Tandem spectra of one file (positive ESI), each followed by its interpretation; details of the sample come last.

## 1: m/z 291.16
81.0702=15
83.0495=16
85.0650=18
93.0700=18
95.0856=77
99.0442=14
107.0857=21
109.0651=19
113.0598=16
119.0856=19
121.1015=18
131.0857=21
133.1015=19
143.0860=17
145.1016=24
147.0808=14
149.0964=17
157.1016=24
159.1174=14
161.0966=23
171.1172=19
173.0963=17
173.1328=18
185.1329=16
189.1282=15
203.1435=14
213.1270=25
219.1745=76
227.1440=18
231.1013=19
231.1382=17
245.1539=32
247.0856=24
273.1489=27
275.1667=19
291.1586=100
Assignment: Low-mass fragments fit 157.1016 C12H13+, 145.1016 C11H13+, 95.0856 C7H11+. No formula scored well. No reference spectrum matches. tR 7.9 min.

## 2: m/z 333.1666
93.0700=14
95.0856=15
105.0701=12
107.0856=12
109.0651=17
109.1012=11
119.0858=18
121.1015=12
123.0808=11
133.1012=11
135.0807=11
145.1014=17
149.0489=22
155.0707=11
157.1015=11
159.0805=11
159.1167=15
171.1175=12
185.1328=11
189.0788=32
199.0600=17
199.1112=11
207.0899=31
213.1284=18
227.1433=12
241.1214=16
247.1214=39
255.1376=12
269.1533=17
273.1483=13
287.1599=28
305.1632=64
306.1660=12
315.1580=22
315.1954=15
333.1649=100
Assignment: Low-mass fragments fit 145.1014 C11H13+, 119.0858 C9H11+, 95.0856 C7H11+. No formula scored well. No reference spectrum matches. tR 7.9 min.

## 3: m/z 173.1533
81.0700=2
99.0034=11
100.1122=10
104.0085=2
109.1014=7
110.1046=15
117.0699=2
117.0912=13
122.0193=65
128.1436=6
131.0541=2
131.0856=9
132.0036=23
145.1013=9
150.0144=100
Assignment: Low-mass fragments fit 128.1436 C8H18N+, 100.1122 C6H14N+. No formula scored well. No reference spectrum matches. tR 8.0 min.

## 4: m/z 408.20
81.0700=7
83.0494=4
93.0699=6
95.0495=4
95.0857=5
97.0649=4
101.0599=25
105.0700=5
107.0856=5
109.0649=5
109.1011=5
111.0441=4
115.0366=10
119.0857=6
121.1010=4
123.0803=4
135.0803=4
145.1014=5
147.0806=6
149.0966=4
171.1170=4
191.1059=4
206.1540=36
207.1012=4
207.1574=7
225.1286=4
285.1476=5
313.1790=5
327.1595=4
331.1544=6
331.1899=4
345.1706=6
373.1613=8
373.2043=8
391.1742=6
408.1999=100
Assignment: Low-mass fragments fit 119.0857 C9H11+, 93.0699 C7H9+, 81.0700 C6H9+. No formula scored well. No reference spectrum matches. tR 8.0 min.

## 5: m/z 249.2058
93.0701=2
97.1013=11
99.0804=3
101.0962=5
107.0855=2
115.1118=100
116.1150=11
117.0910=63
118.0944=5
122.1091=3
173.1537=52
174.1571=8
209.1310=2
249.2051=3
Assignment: No formula scored well. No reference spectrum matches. tR 8.0 min.

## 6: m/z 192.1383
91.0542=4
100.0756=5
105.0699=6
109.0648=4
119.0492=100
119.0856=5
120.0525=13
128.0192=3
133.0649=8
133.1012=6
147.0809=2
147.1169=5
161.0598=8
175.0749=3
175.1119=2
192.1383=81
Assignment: Low-mass fragments fit 133.1012 C10H13+, 105.0699 C8H9+. No formula scored well. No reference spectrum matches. tR 8.0 min.

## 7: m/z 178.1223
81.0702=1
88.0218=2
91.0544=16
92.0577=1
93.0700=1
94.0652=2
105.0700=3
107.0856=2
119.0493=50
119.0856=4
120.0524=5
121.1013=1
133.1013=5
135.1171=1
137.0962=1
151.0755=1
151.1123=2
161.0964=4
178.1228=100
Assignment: Low-mass fragments fit 133.1013 C10H13+, 119.0856 C9H11+, 91.0544 C7H7+. Possible markers: 91.0544 (benzyl or tropylium). No formula scored well. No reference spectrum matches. tR 8.0 min.

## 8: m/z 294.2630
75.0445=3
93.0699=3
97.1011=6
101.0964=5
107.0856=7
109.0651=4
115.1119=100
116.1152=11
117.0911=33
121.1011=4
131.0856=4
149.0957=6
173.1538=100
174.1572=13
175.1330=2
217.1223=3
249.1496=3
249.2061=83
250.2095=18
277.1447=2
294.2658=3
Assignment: No formula scored well. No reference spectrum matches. tR 8.0 min.

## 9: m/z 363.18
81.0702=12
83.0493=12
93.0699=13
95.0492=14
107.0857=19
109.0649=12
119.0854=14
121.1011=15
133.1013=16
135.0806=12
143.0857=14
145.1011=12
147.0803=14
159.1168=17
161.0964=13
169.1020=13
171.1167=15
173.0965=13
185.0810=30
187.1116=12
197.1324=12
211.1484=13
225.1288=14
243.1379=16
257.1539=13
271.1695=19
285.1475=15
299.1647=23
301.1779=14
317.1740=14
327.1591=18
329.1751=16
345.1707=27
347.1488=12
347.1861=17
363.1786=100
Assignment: Low-mass fragments fit 159.1168 C12H15+, 133.1013 C10H13+, 107.0857 C8H11+. No formula scored well. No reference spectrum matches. tR 8.0 min.

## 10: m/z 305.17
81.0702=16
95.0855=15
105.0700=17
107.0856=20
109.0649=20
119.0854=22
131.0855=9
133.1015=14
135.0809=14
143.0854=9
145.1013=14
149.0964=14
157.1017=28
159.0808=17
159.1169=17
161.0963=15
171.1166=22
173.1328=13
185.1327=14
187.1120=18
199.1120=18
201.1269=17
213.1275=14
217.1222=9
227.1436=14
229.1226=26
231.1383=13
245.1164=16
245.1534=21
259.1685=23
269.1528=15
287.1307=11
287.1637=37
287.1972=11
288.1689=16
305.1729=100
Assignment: Low-mass fragments fit 171.1166 C13H15+, 157.1017 C12H13+, 119.0854 C9H11+. No formula scored well. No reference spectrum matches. tR 8.0 min.

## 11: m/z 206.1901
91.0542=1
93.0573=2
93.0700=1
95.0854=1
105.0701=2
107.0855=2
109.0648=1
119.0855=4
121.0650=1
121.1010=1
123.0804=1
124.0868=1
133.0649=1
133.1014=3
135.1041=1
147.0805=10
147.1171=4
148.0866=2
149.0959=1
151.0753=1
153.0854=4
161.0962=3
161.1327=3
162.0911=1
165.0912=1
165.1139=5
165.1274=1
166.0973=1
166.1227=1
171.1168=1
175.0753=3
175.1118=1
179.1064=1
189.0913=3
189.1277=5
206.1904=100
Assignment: Low-mass fragments fit 161.1327 C12H17+, 147.1171 C11H15+, 119.0855 C9H11+. No formula scored well. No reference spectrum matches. tR 8.0 min.

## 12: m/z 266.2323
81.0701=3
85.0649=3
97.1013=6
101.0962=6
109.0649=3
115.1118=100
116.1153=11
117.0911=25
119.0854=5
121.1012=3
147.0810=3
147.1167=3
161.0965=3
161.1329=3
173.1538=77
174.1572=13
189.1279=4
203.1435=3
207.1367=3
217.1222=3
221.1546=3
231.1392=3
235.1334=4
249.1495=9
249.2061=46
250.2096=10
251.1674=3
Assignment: No formula scored well. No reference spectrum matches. tR 8.0 min.

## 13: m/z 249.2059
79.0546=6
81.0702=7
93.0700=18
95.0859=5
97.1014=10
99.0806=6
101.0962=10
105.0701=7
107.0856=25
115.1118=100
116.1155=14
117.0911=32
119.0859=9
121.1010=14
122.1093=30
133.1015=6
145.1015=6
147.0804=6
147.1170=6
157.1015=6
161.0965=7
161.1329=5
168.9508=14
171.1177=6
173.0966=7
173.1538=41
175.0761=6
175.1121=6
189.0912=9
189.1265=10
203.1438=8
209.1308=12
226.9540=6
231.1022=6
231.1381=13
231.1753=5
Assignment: No formula scored well. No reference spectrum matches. tR 8.1 min.

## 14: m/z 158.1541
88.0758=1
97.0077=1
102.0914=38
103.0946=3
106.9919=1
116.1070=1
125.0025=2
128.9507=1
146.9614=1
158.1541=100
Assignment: No formula scored well. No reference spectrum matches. tR 8.1 min.

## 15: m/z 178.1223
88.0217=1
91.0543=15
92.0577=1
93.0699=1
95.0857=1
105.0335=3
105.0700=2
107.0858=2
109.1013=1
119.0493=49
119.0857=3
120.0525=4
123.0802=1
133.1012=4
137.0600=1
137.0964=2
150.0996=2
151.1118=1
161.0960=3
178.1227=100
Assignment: Low-mass fragments fit 133.1012 C10H13+, 119.0857 C9H11+, 91.0543 C7H7+. Possible markers: 91.0543 (benzyl or tropylium). No formula scored well. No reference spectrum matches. tR 8.1 min.

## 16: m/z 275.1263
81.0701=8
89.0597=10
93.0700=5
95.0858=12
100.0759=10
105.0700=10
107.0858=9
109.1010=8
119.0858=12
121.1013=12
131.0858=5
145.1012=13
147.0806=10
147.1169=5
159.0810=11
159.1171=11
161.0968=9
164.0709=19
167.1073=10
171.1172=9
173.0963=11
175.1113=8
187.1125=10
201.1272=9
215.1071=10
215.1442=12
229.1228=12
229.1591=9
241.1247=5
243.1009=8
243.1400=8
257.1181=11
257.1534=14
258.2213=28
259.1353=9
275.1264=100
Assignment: Low-mass fragments fit 145.1012 C11H13+, 121.1013 C9H13+, 119.0858 C9H11+. No formula scored well. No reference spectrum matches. tR 8.1 min.

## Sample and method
Source given for the study: environmental samples
Instrument: Q Exactive
Preparation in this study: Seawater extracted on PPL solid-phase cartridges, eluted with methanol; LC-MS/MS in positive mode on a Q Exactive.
Extract: PPL solid-phase extraction
Material: seawater dissolved organic matter
Method: positive mode
Project: Marine DOM Hawaii K-Bay Survey
